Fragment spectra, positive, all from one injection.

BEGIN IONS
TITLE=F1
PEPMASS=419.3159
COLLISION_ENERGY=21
57.070 39 C4H9+
64.918 15
71.086 100 C5H11+
72.981 15
85.101 52 C6H13+
95.061 15
117.094 13
149.024 51 C8H5O3+
254.889 15
280.774 14
419.318 44 C26H43O4+ precursor
END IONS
Likely formula C26H42O4 ([M+H]+, ion C26H43O4+). Likely class: Benzene and substituted derivatives. Estimated probability 0.94. Retention 27.8 min.
Structure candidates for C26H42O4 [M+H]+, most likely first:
0.30 Diisononyl phthalate, CC(C)CCCCCCOC(=O)c1ccccc1C(=O)OCCCCCCC(C)C
0.05 Bis(3,5,5-trimethylhexyl) phthalate, CC(CCOC(=O)c1ccccc1C(=O)OCCC(C)CC(C)(C)C)CC(C)(C)C
0.03 bis(2,4-dimethylheptyl) benzene-1,2-dicarboxylate, CCCC(C)CC(C)COC(=O)c1ccccc1C(=O)OCC(C)CC(C)CCC
0.62 other

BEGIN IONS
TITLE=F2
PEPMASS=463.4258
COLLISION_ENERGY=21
74.096 100 C4H12N+
325.386 5
338.341 59 C22H44NO+ loss of C7H11NO
356.924 4
378.007 4
391.283 4
441.494 4
463.426 20 C29H55N2O2+ precursor
END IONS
Ion formula probably C29H55N2O2+. Estimated probability 0.54. Retention 27.8 min.

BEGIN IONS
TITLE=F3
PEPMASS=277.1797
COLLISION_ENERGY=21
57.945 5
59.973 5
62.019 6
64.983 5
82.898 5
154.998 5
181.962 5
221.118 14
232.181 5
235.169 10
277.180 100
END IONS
Ion formula probably C17H25O3+. Retention 27.8 min.

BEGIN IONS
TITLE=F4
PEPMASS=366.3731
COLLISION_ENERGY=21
71.939 1
73.108 1
85.009 1
108.106 1
160.148 1
215.829 1
229.178 1
284.295 8 C18H38NO+ loss of C6H10
285.299 1
366.373 100 C24H48NO+ precursor
END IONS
The ion is C24H48NO+. A better scan would help confirm this. Estimated probability 0.92. Retention 27.9 min.
Structure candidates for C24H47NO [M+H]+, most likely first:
0.11 N-cyclohexyloctadecanamide, CCCCCCCCCCCCCCCCCC(=O)NC1CCCCC1
0.89 other

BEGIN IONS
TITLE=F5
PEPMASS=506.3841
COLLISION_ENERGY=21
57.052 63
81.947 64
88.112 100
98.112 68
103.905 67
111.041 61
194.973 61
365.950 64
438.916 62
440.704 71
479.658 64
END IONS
Ion formula probably C30H52NO5+. A better scan would help confirm this. Much of the strong signal is not assigned to this ion. Retention 27.9 min.

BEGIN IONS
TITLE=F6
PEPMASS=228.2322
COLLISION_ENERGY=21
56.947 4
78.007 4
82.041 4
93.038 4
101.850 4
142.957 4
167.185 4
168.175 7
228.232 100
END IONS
Ion formula probably C14H30NO+. Retention 27.9 min.

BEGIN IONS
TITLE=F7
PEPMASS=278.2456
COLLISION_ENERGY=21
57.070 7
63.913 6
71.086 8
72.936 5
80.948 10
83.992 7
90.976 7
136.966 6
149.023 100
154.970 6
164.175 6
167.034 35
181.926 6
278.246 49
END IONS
Ion formula probably C16H33NNaO+. This ion alone may not settle the call. Retention 27.9 min.

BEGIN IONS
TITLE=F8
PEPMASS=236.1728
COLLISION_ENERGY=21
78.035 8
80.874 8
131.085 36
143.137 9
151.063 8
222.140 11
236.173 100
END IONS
Ion formula probably C15H23O2+. What was isolated is the M+1 isotope of that ion. Retention 27.9 min.

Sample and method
Species: Homo sapiens; human cytomegalovirus
Acquired on: Thermo Orbitrap Exploris 240
Material: cultured primary fibroblast cells
Time: 72 hours post infection
Treatment: HCMV infection with vehicle (water)
Method: positive mode, reversed phase C18
Strain: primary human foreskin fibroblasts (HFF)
Sample metadata: dna synthesis inhibtor: H20 Time
Project: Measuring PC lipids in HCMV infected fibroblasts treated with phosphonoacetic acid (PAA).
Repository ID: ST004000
